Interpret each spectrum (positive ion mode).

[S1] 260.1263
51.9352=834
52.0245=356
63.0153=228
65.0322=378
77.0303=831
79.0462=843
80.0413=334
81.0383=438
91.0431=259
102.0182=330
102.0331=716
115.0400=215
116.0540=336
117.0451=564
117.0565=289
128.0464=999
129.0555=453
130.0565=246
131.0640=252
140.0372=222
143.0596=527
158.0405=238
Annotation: Best ion formula, uncertain: C15H18NO3+. This scan alone may not settle the call. Some main peaks are unassigned, so the spectrum may be mixed. RT 1.4 min.

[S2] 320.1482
53.0375=470 "C4H5+"
57.0310=281
65.0381=256 "C5H5+"
71.0498=249 "C4H7O+"
77.0375=446 "C6H5+"
79.0535=646 "C6H7+"
80.0579=489
81.0652=253
91.0546=999 "C7H7+"
93.0598=367
94.0676=253
105.0684=530 "C8H9+"
107.0439=324
115.0563=436
120.0786=421
128.0649=236
130.0659=261 "C9H8N+"
131.0682=266
132.0760=451
146.0583=258 "C9H8NO+"
150.0928=238
156.0758=231
Annotation: Best ion formula, uncertain: C17H22NO5+. (p = 0.59). RT 1.4 min.

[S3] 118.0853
51.0218=228 "C4H3+ (loss of CH9NO2)"
55.0293=47
55.9323=201
58.0637=999 "C3H8N+ (loss of C2H4O2)"
60.9837=182
63.0208=89
64.0172=325
65.9219=70
72.9376=76
74.0142=92
78.9268=46
86.0096=240
89.0367=96
Annotation: The ion is C5H12NO2+. This scan alone may not settle the call. (p = 0.96). RT 1.4 min.

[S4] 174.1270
51.0220=713 "C4H3+"
63.0220=486 "C5H3+"
65.0379=890 "C5H5+"
66.0444=147
74.0131=131
75.0229=225
77.0375=999 "C6H5+ (loss of C6H11N)"
78.0432=168
87.0224=167
89.0374=894 "C7H5+ (loss of C5H11N)"
90.0440=206
91.0529=700 "C7H7+ (loss of C5H9N)"
101.0376=177 "C8H5+ (loss of C4H11N)"
104.0559=124
115.0536=365 "C9H7+ (loss of C3H9N)"
116.0561=247
117.0554=215
117.0663=105
129.0539=121
130.0695=165
143.0738=99
157.0820=112
Annotation: Tentatively 2,2,4-Trimethyl-1,2-dihydroquinoline, CC1=CC(C)(C)Nc2ccccc21 (C12H15N, [M+H]+). (p = 0.55). RT 1.4 min.
Chance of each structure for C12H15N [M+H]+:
- 2,2,4-Trimethyl-1,2-dihydroquinoline, CC1=CC(C)(C)Nc2ccccc21 55%
- something else 45%

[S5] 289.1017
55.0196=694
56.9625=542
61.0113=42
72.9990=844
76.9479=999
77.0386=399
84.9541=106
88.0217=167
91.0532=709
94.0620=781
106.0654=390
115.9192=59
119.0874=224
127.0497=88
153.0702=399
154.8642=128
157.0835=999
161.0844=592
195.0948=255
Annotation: Low-mass fragments fit 106.0654 C7H8N+, 77.0386 C6H5+. Formula: undetermined. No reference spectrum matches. RT 1.4 min.

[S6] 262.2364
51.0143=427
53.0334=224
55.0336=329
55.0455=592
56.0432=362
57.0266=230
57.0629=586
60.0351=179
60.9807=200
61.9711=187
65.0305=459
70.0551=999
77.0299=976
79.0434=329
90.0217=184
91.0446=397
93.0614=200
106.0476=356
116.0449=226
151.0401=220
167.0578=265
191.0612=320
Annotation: Best ion formula, uncertain: C14H32NO3+. This scan alone may not settle the call. Some main peaks are unassigned, so the spectrum may be mixed. RT 1.4 min.

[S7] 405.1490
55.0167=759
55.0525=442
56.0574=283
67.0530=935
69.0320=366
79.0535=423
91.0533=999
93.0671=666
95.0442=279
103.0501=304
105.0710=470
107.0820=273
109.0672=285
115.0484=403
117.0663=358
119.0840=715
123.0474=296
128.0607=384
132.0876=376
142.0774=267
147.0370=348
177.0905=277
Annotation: Low-mass fragments fit 115.0484 C4H7N2O2+, 55.0525 C4H7+, 55.0167 C3H3O+. Formula: undetermined. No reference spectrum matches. RT 1.4 min.

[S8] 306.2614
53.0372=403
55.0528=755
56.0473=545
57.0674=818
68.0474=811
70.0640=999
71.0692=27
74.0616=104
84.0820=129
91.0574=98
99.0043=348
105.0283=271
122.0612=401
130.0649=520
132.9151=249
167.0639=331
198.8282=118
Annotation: Best ion formula, uncertain: C16H36NO4+. This scan alone may not settle the call. RT 1.5 min.

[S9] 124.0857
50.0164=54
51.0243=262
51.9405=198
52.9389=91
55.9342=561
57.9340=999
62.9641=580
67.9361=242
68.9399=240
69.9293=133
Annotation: Reads as inorganic or metal-containing ion. (p = 0.80). RT 1.5 min.

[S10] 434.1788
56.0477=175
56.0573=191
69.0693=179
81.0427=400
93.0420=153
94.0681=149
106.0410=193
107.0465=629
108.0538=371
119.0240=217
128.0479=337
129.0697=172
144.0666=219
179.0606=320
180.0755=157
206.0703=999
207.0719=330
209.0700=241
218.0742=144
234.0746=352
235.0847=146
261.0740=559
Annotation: Low-mass fragments fit 129.0697 C10H9+, 69.0693 C5H9+, 56.0477 C3H6N+. Formula: undetermined. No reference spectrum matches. RT 1.6 min.

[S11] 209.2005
55.0529=999 "C4H7+"
56.0531=175
72.9351=53
75.0199=271
77.0355=103
127.0496=43
150.8980=161
163.0473=47
Annotation: Best ion formula, uncertain: C13H25N2+. (p = 0.67). RT 1.6 min.
Chance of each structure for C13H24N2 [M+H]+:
- C1=CC(CCCC2CCNCC2)CCN1 (in silico) 12%
- something else 88%

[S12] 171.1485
50.0140=170
51.0240=999 "C4H3+"
53.9370=87
55.0268=104
55.0520=255
56.0121=202 "C2H2NO+"
56.0331=118
56.9629=130
65.0371=297 "C5H5+"
74.0142=450
77.0378=173 "C6H5+ (loss of C3H14N2O)"
83.9755=43
86.0113=116
87.0221=47
115.0558=250
130.0605=109
Annotation: Likely formula C9H18N2O ([M+H]+, ion C9H19N2O+). This scan alone may not settle the call. (p = 0.75). RT 1.7 min.

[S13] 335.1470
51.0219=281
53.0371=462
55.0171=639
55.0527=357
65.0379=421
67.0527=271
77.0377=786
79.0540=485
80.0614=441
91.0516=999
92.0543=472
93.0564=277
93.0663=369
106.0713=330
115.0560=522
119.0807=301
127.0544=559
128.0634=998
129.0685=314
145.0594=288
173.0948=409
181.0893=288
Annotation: Best ion formula, uncertain: C18H23O6+. RT 1.7 min.

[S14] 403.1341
55.0179=864 "C3H3O+"
56.9631=577
57.0332=500 "C3H5O+"
67.0526=583
70.9586=385
79.0538=425 "C6H7+"
81.0690=732 "C6H9+"
85.0283=795 "C4H5O2+"
91.0527=917
92.0559=392
95.0439=602
105.0679=999
109.0596=423
133.0616=429 "C7H10NaO+"
137.0533=411
143.0438=839
146.0573=571
159.0788=724
166.0643=562
175.0686=565
188.1055=561
357.1544=698
Annotation: Best ion formula, uncertain: C19H24NaO8+. This scan alone may not settle the call. (p = 0.80). RT 1.7 min.

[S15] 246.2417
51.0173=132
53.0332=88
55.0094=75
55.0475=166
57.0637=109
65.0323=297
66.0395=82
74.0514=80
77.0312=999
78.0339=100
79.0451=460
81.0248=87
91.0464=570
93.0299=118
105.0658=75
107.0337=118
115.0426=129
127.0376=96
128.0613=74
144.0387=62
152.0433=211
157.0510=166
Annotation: The ion is C14H32NO2+. This scan alone may not settle the call. Some main peaks are unassigned, so the spectrum may be mixed. RT 1.7 min.

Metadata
Organism or sample type: Antarctic bacteria
Mass spectrometer: Agilent QTOF
Preparation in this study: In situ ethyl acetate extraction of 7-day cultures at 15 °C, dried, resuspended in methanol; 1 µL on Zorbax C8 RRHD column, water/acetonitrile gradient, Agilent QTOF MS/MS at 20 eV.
Medium: ES
Title: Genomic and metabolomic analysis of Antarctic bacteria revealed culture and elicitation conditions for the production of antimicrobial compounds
